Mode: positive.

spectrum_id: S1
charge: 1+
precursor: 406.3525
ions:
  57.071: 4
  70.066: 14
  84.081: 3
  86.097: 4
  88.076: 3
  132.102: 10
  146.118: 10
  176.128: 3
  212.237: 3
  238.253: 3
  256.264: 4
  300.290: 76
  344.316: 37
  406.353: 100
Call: Tentatively CCCCCCCCCCCCN(CCOCCO)CCOCCOCCO or a related isomer (C22H47NO5, [M+H]+). Class: Organonitrogen compounds. Estimated probability 0.69. Observed at 252 s.
Peak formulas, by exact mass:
- 57.071 C4H9+
- 70.066 C4H8N+
- 84.081 C5H10N+
- 86.097 C5H12N+
- 132.102 C6H14NO2+
- 146.118 C7H16NO2+
- 176.128 C8H18NO3+
- 212.237 C14H30N+
- 256.264 C16H34NO+
- 300.290 C18H38NO2+
- 344.316 C20H42NO3+ (loss of C2H6O2)
- 406.353 C22H48NO5+ (precursor)
Candidates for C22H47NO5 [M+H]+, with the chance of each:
- CCCCCCCCCCCCN(CCOCCO)CCOCCOCCO 0.69
- CCCCCCCCCCCCN(CCO)CCOCCOCCOCCO 0.03
- something else 0.28

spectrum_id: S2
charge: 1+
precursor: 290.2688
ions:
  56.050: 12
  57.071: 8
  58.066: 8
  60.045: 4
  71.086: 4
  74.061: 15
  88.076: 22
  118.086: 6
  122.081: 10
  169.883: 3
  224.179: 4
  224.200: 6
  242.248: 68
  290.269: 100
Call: Ion C16H36NO3+, likely [M+H]+ of C16H35NO3; structure open. Class: Organonitrogen compounds. Estimated probability 0.88. Observed at 252 s.
Peak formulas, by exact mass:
- 56.050 C3H6N+
- 57.071 C4H9+
- 58.066 C3H8N+
- 60.045 C2H6NO+
- 71.086 C5H11+
- 74.061 C3H8NO+
- 88.076 C4H10NO+
- 118.086 C5H12NO2+
- 122.081 C4H12NO3+
- 242.248 C15H32NO+ (loss of CH4O2)
- 290.269 C16H36NO3+ (precursor)
Candidates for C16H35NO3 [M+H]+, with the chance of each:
- N,N-bis(2-hydroxyethyl)dodecan-1-amine oxide, CCCCCCCCCCCC[N+]([O-])(CCO)CCO 0.49
- something else 0.51

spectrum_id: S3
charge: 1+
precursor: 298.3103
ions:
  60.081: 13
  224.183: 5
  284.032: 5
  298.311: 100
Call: Ion C19H40NO+, likely [M+H]+ of C19H39NO; structure open. Estimated probability 0.73. Observed at 252 s.
Peak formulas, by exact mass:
- 60.081 C3H10N+
- 298.311 C19H40NO+ (precursor)

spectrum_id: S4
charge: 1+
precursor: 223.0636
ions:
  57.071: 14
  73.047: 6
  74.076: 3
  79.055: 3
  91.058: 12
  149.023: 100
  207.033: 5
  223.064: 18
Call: Probably not a sample metabolite as such: calcium adduct ion, CaC10H15O3+. Estimated probability 0.57. Observed at 249 s.

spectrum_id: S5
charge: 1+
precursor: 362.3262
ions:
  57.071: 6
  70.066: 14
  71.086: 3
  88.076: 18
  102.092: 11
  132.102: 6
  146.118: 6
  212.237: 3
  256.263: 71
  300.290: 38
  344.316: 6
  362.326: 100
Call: Tentatively CCCCCCCCCCCCN(CCOCCO)CCOCCO or a related isomer (C20H43NO4, [M+H]+). Class: Organonitrogen compounds. Estimated probability 0.56. Observed at 250 s.
Peak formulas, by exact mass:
- 57.071 C4H9+
- 70.066 C4H8N+
- 71.086 C5H11+
- 88.076 C4H10NO+
- 102.092 C5H12NO+
- 132.102 C6H14NO2+
- 146.118 C7H16NO2+
- 256.263 C16H34NO+
- 300.290 C18H38NO2+ (loss of C2H6O2)
- 362.326 C20H44NO4+ (precursor)
Candidates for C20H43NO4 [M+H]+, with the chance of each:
- CCCCCCCCCCCCN(CCOCCO)CCOCCO 0.56
- something else 0.44

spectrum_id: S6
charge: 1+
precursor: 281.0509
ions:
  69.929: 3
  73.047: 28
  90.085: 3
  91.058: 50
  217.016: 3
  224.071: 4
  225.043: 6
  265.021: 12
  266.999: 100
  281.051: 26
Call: Likely siloxane background ion. Estimated probability 0.95. Observed at 248 s.

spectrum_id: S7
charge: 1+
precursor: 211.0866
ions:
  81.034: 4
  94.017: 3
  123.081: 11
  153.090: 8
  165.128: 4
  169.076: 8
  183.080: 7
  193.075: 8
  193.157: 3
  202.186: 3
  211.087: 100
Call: Ion C13H11N2O+, likely [M+H]+ of C13H10N2O; structure open. Observed at 242 s.

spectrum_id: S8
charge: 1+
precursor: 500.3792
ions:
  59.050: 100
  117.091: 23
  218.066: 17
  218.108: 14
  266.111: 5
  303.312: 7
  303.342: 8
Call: [M+NH4]+ of C24H50O9; best candidate, uncertain: PPG (8), CC(O)COC(C)COC(C)COC(C)COC(C)COC(C)COC(C)COC(C)CO. Estimated probability 0.51. Observed at 241 s.
Peak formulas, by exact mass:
- 59.050 C3H7O+
- 117.091 C6H13O2+
Candidates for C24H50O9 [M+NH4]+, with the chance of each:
- PPG (8), CC(O)COC(C)COC(C)COC(C)COC(C)COC(C)COC(C)COC(C)CO 0.51
- something else 0.49

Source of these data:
Organisms in the study include: Botrytis cinerea, Bacillus subtilis
Mass spectrometer: Q Exactive HF
Run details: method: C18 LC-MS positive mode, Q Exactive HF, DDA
Title: Botrytis-Bacillus - Interaction
